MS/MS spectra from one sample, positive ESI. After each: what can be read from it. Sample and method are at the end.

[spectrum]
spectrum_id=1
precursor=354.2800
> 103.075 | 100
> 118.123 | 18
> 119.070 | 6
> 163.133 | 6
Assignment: Low-mass fragments fit 163.133 C8H19O3+, 119.070 C5H11O3+, 118.123 C6H16NO+. tR 80.6 min.

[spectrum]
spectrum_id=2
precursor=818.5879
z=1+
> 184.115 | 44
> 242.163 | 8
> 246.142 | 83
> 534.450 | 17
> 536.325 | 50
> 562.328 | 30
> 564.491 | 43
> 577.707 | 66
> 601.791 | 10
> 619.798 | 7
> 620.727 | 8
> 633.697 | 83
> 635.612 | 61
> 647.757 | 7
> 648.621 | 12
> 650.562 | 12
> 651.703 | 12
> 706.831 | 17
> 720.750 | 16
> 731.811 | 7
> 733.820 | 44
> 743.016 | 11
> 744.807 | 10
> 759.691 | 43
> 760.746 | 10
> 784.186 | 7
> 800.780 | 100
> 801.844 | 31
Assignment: Tentative composition C44H85NO10P+. A better scan would help confirm this. Some main peaks are unassigned, so the spectrum may be mixed. tR 51.1 min.

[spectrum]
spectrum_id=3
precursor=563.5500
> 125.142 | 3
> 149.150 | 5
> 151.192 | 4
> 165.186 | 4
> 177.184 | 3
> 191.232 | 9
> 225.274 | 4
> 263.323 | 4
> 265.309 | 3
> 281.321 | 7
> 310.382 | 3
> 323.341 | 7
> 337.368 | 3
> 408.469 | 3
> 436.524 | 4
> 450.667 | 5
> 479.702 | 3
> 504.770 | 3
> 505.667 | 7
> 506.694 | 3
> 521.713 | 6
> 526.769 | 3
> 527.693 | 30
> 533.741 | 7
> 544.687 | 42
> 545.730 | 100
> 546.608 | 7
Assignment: Tentative composition C36H71N2O2+. A better scan would help confirm this. tR 64.2 min.

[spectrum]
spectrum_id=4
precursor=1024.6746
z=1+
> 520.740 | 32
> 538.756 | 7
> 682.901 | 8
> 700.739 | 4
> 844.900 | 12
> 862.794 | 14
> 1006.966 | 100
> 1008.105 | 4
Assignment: Tentative composition C52H98NO18+. Another ion of the same compound would help confirm this. Some main peaks are unassigned, so the spectrum may be mixed. tR 50.3 min.

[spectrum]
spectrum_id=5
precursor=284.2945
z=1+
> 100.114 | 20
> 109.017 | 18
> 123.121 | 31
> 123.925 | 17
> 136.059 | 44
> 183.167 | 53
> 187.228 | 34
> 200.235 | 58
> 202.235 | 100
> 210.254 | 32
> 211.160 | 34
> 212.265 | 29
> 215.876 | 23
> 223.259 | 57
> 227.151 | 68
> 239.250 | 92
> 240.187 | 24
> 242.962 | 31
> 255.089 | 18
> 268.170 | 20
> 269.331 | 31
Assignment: Tentative composition C18H38NO+. Some main peaks are unassigned, so the spectrum may be mixed. tR 37.6 min.

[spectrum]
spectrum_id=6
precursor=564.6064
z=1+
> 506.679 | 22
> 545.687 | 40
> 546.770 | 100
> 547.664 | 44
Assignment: Tentative composition C38H78NO+. tR 67.0 min.

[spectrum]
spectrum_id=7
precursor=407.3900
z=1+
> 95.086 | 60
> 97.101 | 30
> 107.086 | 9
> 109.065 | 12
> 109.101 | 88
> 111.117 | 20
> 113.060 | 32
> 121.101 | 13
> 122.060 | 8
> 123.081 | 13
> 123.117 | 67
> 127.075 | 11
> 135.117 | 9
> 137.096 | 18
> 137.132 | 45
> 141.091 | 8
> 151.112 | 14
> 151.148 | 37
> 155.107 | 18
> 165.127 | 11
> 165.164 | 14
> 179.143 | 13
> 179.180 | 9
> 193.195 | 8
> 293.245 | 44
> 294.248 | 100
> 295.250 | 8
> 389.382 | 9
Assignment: Likely formula C27H50O2 ([M+H]+, ion C27H51O2+). A better scan would help confirm this. Estimated probability 0.78. tR 49.6 min.
Peaks:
- 95.086 C7H11+
- 97.101 C7H13+
- 107.086 C8H11+
- 109.065 C7H9O+
- 109.101 C8H13+
- 111.117 C8H15+
- 113.060 C6H9O2+
- 121.101 C9H13+
- 123.081 C8H11O+
- 123.117 C9H15+
- 127.075 C7H11O2+
- 135.117 C10H15+
- 137.096 C9H13O+
- 137.132 C10H17+
- 141.091 C8H13O2+
- 151.112 C10H15O+
- 151.148 C11H19+
- 155.107 C9H15O2+
- 165.127 C11H17O+
- 165.164 C12H21+
- 179.143 C12H19O+
- 179.180 C13H23+
- 193.195 C14H25+

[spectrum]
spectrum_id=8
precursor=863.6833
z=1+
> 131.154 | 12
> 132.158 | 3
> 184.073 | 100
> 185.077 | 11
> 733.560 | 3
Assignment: Likely the lipid PS O-41:1 (C47H92NO9P, [M+NH4]+). Estimated probability 0.82. tR 52.7 min.
Peaks:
- 131.154 C7H19N2+
- 184.073 C5H15NO4P+

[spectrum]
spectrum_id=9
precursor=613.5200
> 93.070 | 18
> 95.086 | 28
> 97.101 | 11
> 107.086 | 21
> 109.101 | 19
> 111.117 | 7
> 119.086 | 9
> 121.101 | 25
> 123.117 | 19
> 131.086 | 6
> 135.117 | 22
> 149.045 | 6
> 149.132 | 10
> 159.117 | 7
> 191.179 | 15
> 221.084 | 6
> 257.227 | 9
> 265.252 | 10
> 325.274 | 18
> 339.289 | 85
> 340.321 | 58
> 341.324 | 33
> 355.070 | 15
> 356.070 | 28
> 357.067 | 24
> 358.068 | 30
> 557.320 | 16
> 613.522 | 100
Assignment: Tentative composition C40H69O4+. tR 48.6 min.
Peaks:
- 93.070 C7H9+
- 95.086 C7H11+
- 97.101 C7H13+
- 107.086 C8H11+
- 109.101 C8H13+
- 111.117 C8H15+
- 119.086 C9H11+
- 121.101 C9H13+
- 123.117 C9H15+
- 131.086 C10H11+
- 135.117 C10H15+
- 149.132 C11H17+
- 159.117 C12H15+
- 191.179 C14H23+
- 257.227 C19H29+
- 265.252 C18H33O+
- 325.274 C20H37O3+
- 339.289 C21H39O3+
- 613.522 precursor

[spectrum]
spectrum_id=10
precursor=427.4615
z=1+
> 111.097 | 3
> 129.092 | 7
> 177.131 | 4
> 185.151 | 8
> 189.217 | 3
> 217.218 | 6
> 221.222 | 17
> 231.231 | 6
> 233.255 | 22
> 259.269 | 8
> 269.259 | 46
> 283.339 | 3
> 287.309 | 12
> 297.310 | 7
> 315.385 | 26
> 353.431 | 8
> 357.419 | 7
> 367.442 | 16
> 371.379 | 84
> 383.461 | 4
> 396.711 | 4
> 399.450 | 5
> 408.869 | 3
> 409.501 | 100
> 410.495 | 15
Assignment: Losses from the precursor: C2H4O2 to 367.442. Low-mass fragments fit 129.092 C7H13O2+. tR 42.5 min.

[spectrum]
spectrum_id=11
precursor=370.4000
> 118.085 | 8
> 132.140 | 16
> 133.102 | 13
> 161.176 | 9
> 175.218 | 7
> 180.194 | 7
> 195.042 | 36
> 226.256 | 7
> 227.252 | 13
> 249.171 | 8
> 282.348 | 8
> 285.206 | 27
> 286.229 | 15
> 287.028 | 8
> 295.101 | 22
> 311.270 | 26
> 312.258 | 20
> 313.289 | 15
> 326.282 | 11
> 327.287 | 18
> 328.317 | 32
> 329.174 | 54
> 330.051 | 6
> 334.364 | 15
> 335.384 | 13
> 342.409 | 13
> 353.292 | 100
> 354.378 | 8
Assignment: Low-mass fragments fit 161.176 C7H21N4+, 133.102 C10H13+, 118.085 C5H12NO2+. tR 77.7 min.

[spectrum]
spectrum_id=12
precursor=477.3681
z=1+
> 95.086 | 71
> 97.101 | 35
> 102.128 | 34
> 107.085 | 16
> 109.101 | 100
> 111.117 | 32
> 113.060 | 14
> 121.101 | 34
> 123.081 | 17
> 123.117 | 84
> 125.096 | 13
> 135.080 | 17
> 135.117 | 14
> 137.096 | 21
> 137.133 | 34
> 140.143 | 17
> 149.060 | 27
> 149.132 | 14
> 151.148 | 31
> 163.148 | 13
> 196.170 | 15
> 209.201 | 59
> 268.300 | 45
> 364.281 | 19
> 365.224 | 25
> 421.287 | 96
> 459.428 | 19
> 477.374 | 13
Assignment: Low-mass fragments fit 163.148 C12H19+, 151.148 C11H19+, 149.132 C11H17+, 140.143 C9H18N+, 137.133 C10H17+, 135.117 C10H15+, 123.117 C9H15+, 121.101 C9H13+, 111.117 C8H15+, 109.101 C8H13+, 107.085 C8H11+, 102.128 C6H16N+, 97.101 C7H13+, 95.086 C7H11+. tR 39.8 min.

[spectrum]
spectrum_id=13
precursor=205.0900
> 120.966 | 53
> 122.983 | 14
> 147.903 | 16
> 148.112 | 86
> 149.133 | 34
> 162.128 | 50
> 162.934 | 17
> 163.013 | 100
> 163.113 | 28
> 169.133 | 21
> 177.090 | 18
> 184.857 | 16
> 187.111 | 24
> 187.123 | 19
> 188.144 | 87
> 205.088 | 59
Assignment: Unassigned. tR 77.7 min.

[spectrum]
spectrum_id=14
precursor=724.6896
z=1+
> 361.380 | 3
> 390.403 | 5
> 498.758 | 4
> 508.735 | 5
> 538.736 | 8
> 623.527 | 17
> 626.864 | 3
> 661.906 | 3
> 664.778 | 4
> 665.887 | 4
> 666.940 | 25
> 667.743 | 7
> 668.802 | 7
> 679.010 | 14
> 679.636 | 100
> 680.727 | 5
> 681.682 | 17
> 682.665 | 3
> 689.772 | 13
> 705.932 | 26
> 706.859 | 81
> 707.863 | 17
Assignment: Losses from the precursor: HNCO to 681.682, C2H7N to 679.636. tR 63.2 min.

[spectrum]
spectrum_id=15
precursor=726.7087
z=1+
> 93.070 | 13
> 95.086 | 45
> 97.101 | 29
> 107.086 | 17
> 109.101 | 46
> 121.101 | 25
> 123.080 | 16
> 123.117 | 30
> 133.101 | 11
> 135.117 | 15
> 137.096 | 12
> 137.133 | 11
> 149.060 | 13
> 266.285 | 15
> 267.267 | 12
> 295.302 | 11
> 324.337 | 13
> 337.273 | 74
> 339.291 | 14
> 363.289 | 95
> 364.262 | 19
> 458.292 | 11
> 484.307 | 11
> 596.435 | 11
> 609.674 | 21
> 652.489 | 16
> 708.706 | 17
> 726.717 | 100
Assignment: Low-mass fragments fit 137.133 C10H17+, 135.117 C10H15+, 133.101 C10H13+, 123.117 C9H15+, 121.101 C9H13+, 109.101 C8H13+, 107.086 C8H11+, 97.101 C7H13+, 95.086 C7H11+, 93.070 C7H9+. tR 65.1 min.

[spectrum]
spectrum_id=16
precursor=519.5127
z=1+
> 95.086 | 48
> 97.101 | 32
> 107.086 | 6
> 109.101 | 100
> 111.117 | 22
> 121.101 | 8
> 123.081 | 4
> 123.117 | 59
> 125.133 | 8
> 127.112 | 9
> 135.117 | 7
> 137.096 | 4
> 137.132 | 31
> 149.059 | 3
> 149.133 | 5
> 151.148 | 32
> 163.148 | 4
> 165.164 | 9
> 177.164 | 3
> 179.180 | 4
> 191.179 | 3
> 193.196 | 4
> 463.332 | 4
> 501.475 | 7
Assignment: Ranked ion formulas (unconfirmed): C35H67O2+ (94% of fragment height). Assuming C35H67O2+: peaks explained: 179.180 C13H23+, 165.164 C12H21+, 163.148 C12H19+, 151.148 C11H19+, 149.133 C11H17+, 137.132 C10H17+, 135.117 C10H15+, 127.112 C8H15O+, 125.133 C9H17+, 123.117 C9H15+, 121.101 C9H13+, 111.117 C8H15+, 109.101 C8H13+, 107.086 C8H11+, 97.101 C7H13+, 95.086 C7H11+. tR 45.7 min.

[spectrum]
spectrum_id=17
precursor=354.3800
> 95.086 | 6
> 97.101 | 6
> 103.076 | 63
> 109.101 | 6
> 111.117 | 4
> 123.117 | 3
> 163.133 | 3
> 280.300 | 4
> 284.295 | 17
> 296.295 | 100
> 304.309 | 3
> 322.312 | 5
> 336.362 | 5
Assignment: Low-mass fragments fit 109.101 C8H13+, 97.101 C7H13+, 95.086 C7H11+. tR 43.9 min.

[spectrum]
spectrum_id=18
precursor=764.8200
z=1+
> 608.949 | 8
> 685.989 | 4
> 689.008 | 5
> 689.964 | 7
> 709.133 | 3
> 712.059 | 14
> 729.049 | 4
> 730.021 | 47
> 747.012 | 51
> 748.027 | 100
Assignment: Tentative composition C51H106NO2+. Some main peaks are unassigned, so the spectrum may be mixed. tR 71.0 min.

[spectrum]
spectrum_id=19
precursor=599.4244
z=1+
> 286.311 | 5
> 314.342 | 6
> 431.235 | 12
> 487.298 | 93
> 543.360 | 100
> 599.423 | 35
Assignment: Likely formula C37H59O4P ([M+H]+, ion C37H60O4P+). Estimated probability 0.84. tR 42.6 min.
Peaks:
- 431.235 C25H36O4P+ (C12H24 lost)
- 487.298 C29H44O4P+ (C8H16 lost)
- 543.360 C33H52O4P+ (C4H8 lost)
- 599.423 precursor

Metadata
Organism: Homo sapiens
Mass spectrometer: LTQ Orbitrap Velos
Preparation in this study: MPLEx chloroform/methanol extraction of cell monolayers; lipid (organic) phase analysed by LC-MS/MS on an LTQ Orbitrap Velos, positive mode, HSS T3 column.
Time: 24 h
Material: primary human airway epithelial cells
Method: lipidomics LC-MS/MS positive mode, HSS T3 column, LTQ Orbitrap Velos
Treatment: mock infection
Data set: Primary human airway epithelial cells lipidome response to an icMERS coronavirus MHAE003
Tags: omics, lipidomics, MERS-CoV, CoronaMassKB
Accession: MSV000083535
